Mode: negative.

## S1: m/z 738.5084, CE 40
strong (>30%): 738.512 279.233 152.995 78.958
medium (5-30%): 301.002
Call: The ion is C41H73NO8P-. tR 11.3 min.

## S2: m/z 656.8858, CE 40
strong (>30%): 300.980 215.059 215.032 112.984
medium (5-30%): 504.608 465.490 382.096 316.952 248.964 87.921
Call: Reads as inorganic or metal-containing ion. This scan alone may not settle the call. (p = 0.78). tR 11.3 min.

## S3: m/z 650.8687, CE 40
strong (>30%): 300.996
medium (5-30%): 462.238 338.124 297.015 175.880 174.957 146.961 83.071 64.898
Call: Reads as inorganic or metal-containing ion. This scan alone may not settle the call. (p = 0.78). tR 11.3 min.

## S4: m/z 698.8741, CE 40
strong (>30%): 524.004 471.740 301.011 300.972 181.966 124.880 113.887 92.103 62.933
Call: Reads as inorganic or metal-containing ion. (p = 0.65). tR 11.3 min.

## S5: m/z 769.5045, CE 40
strong (>30%): 279.233 214.038 [C9H11O4P-•]
medium (5-30%): 744.223 701.862 301.007 300.966
Call: Best ion formula, uncertain: C42H74O10P-. (p = 0.57). tR 11.3 min.

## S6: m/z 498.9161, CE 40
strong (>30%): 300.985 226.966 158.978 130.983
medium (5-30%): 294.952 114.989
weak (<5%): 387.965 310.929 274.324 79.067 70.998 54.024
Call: Reads as inorganic or metal-containing ion. (p = 0.80). tR 11.3 min.

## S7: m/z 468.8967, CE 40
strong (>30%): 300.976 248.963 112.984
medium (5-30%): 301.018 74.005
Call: Reads as inorganic or metal-containing ion. (p = 0.65). tR 11.3 min.

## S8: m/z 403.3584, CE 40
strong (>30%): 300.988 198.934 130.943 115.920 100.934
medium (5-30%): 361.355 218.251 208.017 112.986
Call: Best ion formula, uncertain: C27H47O2-. The spectrum may be mixed. tR 11.3 min.

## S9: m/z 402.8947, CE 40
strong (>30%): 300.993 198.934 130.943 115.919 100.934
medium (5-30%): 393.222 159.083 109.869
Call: Reads as inorganic or metal-containing ion. (p = 0.80) The spectrum may be mixed. tR 11.3 min.

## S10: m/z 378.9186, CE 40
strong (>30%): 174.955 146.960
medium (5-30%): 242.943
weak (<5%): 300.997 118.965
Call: Reads as inorganic or metal-containing ion. (p = 0.80). tR 11.3 min.

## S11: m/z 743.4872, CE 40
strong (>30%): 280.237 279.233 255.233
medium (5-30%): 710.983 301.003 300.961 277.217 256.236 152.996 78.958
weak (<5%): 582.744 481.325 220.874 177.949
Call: The ion is C40H72O10P-. This scan alone may not settle the call. The spectrum may be mixed. tR 11.3 min.

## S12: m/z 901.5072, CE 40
strong (>30%): 300.982
medium (5-30%): 710.856 489.951 452.845 333.955 [C6H7O14P-•] 158.845 155.079 153.129
Call: Best ion formula, uncertain: C46H78O15P-. Another ion of the same compound would help confirm this. (p = 0.76). tR 11.3 min.

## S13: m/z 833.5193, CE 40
strong (>30%): 279.233 255.233 241.012 152.995 [C3H6O5P-] 78.958 [O3P-]
medium (5-30%): 553.289 332.097 301.010 [C11H10O8P-] 300.968 223.003 200.116 96.968 [H2O4P-]
Call: The ion is C43H78O13P-. Likely class: Glycerophospholipids. (p = 1.00). tR 11.3 min.

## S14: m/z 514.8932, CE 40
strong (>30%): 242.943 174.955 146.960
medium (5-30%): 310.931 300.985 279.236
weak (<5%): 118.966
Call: Reads as inorganic or metal-containing ion. This scan alone may not settle the call. (p = 0.78). tR 11.3 min.

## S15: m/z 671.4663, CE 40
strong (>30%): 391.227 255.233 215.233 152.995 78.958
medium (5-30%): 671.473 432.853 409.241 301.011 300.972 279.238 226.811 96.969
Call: Best ion formula, uncertain: C37H68O8P-. This scan alone may not settle the call. tR 11.3 min.

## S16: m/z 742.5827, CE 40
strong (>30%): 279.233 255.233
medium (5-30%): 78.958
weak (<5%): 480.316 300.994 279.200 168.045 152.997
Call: Best ion formula, uncertain: C42H80NO9-. The spectrum may be mixed. tR 11.3 min.

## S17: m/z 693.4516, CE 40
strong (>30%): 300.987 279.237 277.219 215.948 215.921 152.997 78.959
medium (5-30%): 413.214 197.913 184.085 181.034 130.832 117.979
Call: The ion is C39H66O8P-. tR 11.3 min.

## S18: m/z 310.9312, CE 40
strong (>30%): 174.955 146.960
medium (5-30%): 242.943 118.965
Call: Reads as inorganic or metal-containing ion. (p = 0.80). tR 11.3 min.

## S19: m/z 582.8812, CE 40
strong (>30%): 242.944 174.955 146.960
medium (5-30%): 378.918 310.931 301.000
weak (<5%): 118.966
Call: Reads as inorganic or metal-containing ion. (p = 0.80). tR 11.3 min.

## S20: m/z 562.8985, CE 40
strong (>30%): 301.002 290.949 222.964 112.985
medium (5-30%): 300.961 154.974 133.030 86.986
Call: Reads as inorganic or metal-containing ion. (p = 0.80) The spectrum may be mixed. tR 11.3 min.

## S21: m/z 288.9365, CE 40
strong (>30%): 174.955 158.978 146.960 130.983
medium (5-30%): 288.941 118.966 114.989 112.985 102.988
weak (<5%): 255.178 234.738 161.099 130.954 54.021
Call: Reads as inorganic or metal-containing ion. (p = 0.80). tR 11.3 min.

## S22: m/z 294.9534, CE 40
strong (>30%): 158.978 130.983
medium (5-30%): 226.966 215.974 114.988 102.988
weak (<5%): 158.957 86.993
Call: Reads as inorganic or metal-containing ion. (p = 0.80). tR 11.4 min.

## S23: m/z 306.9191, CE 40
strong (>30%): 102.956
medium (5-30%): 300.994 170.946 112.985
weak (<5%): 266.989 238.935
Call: Reads as inorganic or metal-containing ion. (p = 0.80). tR 11.4 min.

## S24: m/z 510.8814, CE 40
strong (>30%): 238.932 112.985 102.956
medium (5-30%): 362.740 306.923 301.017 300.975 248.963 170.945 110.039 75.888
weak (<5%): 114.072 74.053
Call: Reads as inorganic or metal-containing ion. (p = 0.80). tR 11.4 min.

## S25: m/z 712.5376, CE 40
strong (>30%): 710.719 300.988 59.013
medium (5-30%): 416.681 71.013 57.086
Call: Best ion formula, uncertain: C40H74NO9-. tR 11.4 min.

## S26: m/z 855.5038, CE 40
strong (>30%): 710.705 301.008 [C9H11NaO8P-] 300.965 78.958 [O3P-]
medium (5-30%): 500.097 421.126 279.236 277.222 248.046 236.931 223.896
Call: Likely the lipid PI 34:2 (C43H79O13P, [M+Na-2H]-). Another ion of the same compound would help confirm this. (p = 0.83) The spectrum may be mixed. tR 11.4 min.

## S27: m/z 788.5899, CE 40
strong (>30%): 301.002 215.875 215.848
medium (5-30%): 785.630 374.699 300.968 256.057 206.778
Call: Best ion formula, uncertain: C43H82NO11-. Much of the strong signal is not assigned to this ion. tR 11.4 min.

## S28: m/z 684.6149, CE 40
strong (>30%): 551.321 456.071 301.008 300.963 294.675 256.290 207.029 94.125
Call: Best ion formula, uncertain: C41H82NO6-. Another ion of the same compound would help confirm this. Much of the strong signal is not assigned to this ion. tR 11.4 min.

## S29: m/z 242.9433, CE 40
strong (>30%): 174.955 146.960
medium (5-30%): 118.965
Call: Reads as inorganic or metal-containing ion. This scan alone may not settle the call. (p = 0.78). tR 11.4 min.

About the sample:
Organism or sample type: Triticum aestivum
Instrument: Thermo Q Exactive HF-X Orbitrap
Method: negative polarity, C18
Extract: 80% methanol
Material: grain
Strain: Zhengmai 7698
Sample: cultivar: ZM7698; chromatography: Reversed phase; Thermo Hypersil GOLD C18 (100 x 2.1mm, 1.9um)
Data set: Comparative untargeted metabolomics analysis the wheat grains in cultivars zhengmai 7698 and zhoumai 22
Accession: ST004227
